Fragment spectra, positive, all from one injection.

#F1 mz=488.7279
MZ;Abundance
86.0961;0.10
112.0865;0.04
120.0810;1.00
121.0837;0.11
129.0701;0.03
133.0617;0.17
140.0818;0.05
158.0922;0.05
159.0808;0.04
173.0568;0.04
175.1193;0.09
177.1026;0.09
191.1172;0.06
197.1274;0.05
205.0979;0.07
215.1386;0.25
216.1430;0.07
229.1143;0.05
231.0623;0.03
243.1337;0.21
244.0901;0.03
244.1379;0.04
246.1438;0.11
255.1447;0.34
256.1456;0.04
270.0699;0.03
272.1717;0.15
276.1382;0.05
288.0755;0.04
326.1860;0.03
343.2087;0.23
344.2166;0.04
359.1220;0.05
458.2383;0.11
Fragments with one fitting formula: 158.0922 C6H12N3O2+, 120.0810 C8H10N+, 86.0961 C5H12N+. Often a marker: 120.0810 (phenylalanine immonium); isomers are possible. No formula scored well. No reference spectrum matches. Elutes at 3.0 min.

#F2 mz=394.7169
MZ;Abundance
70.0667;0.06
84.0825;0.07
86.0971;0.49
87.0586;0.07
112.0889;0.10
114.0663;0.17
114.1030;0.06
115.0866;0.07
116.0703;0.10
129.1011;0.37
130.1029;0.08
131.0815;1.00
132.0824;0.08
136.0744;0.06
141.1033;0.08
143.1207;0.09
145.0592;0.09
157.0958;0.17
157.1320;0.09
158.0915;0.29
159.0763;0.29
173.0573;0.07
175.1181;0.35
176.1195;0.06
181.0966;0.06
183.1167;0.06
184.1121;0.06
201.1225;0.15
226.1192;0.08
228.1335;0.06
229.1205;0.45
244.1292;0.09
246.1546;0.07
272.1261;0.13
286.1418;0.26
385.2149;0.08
Fragments with one fitting formula: 159.0763 C6H11N2O3+, 131.0815 C5H11N2O2+, 116.0703 C5H10NO2+, 115.0866 C5H11N2O+, 86.0971 C5H12N+. Often a marker: 86.0971 (leucine or isoleucine immonium); isomers are possible. No formula scored well. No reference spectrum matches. Elutes at 3.0 min.

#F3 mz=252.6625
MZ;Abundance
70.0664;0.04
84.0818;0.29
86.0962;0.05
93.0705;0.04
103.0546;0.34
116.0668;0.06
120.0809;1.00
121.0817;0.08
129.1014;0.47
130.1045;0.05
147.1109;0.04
No formula scored well. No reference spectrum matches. Elutes at 3.1 min.

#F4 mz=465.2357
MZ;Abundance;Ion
72.0824;0.21;
74.0619;0.06;
84.0448;0.08;C4H6NO+
102.0548;0.27;C4H8NO2+
104.0528;0.12;
120.0803;0.57;C8H10N+
129.1030;0.11;C6H13N2O+
130.0858;0.07;C6H12NO2+
132.1011;0.10;C6H14NO2+
143.1172;0.85;C7H15N2O+
155.0792;0.11;
160.0794;0.35;
161.0822;0.06;
166.0866;1.00;C9H12NO2+
167.0887;0.07;
169.0964;0.07;C8H13N2O2+
171.1117;0.81;
172.1132;0.11;
173.0911;0.54;C7H13N2O3+
175.1098;0.13;C10H13N3+•
185.0911;0.07;C8H13N2O3+
186.0886;0.08;
187.1435;0.12;C9H19N2O2+
201.0864;0.48;C8H13N2O4+
203.1043;0.09;
205.1012;0.09;C16H13+
215.0849;0.12;C17H11+
215.1383;0.09;C10H19N2O3+
231.1134;0.54;C13H15N2O2+
233.1486;0.15;C10H21N2O4+
277.1176;0.79;C14H17N2O4+
278.1195;0.14;
295.1281;0.12;C14H19N2O5+
298.1763;0.10;C14H24N3O4+
300.1589;0.08;C18H22NO3+
316.1302;0.08;
Likely formula C22H32N4O7 ([M+H]+, ion C22H33N4O7+). Elutes at 3.2 min.

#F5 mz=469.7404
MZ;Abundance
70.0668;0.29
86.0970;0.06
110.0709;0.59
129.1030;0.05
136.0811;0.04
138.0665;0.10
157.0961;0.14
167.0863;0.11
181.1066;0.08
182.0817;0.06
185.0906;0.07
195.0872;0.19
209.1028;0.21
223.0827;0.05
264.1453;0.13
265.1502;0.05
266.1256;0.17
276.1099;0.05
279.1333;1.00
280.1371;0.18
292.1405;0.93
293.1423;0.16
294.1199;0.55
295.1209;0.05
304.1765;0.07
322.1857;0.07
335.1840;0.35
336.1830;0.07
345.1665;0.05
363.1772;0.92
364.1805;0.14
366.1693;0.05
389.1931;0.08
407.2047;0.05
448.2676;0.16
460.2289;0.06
Fragments with one fitting formula: 110.0709 C5H8N3+, 86.0970 C5H12N+. Often a marker: 110.0709 (histidine immonium); isomers are possible. No formula scored well. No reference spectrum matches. Elutes at 3.4 min.

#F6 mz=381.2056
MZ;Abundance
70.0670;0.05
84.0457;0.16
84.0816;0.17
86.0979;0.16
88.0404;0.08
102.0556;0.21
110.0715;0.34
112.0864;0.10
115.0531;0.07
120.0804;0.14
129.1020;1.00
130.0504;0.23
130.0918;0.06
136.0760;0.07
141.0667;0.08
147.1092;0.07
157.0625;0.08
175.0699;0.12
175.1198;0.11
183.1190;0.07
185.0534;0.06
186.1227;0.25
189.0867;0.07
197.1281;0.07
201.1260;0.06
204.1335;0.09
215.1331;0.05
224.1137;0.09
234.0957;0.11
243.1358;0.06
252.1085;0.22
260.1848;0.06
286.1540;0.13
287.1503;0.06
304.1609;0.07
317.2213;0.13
Fragments with one fitting formula: 136.0760 C8H10NO+, 130.0504 C5H8NO3+, 120.0804 C8H10N+, 112.0864 C5H10N3+, 102.0556 C4H8NO2+. No formula scored well. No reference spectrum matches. Elutes at 3.5 min.

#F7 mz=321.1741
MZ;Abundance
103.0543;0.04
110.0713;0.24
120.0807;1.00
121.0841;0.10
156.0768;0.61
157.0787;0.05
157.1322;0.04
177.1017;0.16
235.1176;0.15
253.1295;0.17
Fragments with one fitting formula: 120.0807 C8H10N+, 110.0713 C5H8N3+. Often a marker: 120.0807 (phenylalanine immonium), 110.0713 (histidine immonium); isomers are possible. No formula scored well. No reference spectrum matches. Elutes at 3.7 min.

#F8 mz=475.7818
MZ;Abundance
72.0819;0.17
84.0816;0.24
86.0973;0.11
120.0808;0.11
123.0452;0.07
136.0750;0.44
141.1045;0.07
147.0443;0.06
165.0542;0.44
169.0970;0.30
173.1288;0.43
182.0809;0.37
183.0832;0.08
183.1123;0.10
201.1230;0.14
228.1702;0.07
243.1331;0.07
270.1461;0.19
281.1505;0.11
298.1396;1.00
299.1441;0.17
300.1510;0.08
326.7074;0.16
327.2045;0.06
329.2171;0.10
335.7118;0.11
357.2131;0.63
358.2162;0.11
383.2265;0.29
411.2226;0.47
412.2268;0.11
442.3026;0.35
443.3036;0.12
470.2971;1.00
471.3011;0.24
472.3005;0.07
Fragments with one fitting formula: 169.0970 C8H13N2O2+, 120.0808 C8H10N+. No formula scored well. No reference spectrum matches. Elutes at 3.7 min.

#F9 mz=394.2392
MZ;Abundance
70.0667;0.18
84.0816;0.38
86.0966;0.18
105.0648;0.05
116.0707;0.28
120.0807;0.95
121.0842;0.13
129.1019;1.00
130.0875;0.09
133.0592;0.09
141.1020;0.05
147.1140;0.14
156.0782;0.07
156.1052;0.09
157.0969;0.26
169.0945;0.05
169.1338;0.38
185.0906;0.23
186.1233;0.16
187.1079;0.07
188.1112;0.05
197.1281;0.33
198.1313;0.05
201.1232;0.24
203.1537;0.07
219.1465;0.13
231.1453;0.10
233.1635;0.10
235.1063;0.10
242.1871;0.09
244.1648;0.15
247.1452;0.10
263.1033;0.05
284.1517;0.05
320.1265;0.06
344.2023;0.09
Fragments with one fitting formula: 169.1338 C9H17N2O+, 120.0807 C8H10N+, 116.0707 C5H10NO2+, 86.0966 C5H12N+. Often a marker: 120.0807 (phenylalanine immonium), 86.0966 (leucine or isoleucine immonium); isomers are possible. No formula scored well. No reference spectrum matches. Elutes at 3.7 min.

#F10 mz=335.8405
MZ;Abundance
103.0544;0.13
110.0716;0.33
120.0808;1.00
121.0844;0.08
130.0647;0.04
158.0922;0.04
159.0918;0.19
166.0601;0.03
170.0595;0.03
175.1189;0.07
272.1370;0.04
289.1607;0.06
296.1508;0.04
Fragments with one fitting formula: 120.0808 C8H10N+, 103.0544 C8H7+. Often a marker: 120.0808 (phenylalanine immonium); isomers are possible. No formula scored well. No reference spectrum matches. Elutes at 3.8 min.

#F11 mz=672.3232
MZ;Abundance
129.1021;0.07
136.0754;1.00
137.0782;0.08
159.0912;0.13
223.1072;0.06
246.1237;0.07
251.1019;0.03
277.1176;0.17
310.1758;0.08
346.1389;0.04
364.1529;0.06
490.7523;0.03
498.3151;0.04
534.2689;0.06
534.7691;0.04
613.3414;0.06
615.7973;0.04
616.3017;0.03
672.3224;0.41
Fragments with one fitting formula: 159.0912 C10H11N2+, 129.1021 C6H13N2O+. No formula scored well. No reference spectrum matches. Elutes at 3.8 min.

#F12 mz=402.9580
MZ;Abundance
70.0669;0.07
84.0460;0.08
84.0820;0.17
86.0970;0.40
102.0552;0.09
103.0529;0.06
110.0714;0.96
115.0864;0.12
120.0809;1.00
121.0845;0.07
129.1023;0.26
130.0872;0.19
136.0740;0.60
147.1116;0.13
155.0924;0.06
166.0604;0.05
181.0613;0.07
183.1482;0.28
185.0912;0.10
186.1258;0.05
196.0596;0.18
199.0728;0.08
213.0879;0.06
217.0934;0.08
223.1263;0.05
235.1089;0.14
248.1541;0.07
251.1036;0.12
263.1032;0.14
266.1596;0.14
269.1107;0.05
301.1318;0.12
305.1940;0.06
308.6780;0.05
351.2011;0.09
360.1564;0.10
Fragments with one fitting formula: 155.0924 C6H11N4O+, 129.1023 C6H13N2O+, 120.0809 C8H10N+, 115.0864 C5H11N2O+, 102.0552 C4H8NO2+, 86.0970 C5H12N+. Often a marker: 120.0809 (phenylalanine immonium), 86.0970 (leucine or isoleucine immonium); isomers are possible. No formula scored well. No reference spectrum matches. Elutes at 3.9 min.

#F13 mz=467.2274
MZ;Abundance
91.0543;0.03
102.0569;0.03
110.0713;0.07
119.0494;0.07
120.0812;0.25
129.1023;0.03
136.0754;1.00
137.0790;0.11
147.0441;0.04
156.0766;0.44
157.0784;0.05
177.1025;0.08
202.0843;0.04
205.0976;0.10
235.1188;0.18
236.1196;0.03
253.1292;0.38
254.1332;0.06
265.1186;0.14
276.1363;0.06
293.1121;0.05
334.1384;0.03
Fragments with one fitting formula: 156.0766 C6H10N3O2+, 120.0812 C8H10N+, 110.0713 C5H8N3+. Often a marker: 120.0812 (phenylalanine immonium); isomers are possible. No formula scored well. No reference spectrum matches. Elutes at 3.9 min.

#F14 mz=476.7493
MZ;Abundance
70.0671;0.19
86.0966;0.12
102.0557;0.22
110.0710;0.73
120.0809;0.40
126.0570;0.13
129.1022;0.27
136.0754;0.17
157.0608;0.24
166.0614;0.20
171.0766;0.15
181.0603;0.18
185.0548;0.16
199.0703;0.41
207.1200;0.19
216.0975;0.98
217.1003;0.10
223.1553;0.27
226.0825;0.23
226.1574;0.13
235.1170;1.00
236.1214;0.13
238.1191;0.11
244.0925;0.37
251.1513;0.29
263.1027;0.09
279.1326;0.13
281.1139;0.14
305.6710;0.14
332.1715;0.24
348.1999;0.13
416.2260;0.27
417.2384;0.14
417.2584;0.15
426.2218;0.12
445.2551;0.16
Fragments with one fitting formula: 171.0766 C7H11N2O3+, 157.0608 C6H9N2O3+, 129.1022 C6H13N2O+, 120.0809 C8H10N+, 110.0710 C5H8N3+, 86.0966 C5H12N+. Often a marker: 120.0809 (phenylalanine immonium), 110.0710 (histidine immonium); isomers are possible. No formula scored well. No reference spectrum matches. Elutes at 3.9 min.

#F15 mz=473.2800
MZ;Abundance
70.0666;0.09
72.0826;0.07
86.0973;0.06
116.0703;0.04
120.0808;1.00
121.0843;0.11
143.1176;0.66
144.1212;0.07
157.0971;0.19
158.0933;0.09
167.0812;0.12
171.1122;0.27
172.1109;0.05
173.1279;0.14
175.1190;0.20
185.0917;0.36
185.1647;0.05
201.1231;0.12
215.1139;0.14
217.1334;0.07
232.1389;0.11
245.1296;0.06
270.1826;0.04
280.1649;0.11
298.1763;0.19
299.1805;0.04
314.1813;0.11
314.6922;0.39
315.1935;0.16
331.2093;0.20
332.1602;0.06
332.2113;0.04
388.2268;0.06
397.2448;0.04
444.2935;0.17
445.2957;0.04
Fragments with one fitting formula: 157.0971 C7H13N2O2+, 120.0808 C8H10N+. Often a marker: 120.0808 (phenylalanine immonium); isomers are possible. No formula scored well. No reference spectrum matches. Elutes at 4.0 min.

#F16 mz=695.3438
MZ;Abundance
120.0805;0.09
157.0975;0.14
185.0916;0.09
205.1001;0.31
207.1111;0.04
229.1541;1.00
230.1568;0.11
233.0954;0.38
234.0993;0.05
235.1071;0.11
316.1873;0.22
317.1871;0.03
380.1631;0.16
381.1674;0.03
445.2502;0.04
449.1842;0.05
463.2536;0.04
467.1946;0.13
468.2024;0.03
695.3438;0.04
Fragments with one fitting formula: 157.0975 C7H13N2O2+, 120.0805 C8H10N+. No formula scored well. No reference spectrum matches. Elutes at 4.3 min.

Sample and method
Source given for the study: food metagenome
MS platform: maXis
Material: langostino
Method: dilution 5x
Dataset: GFOP - subsets - Qemistree
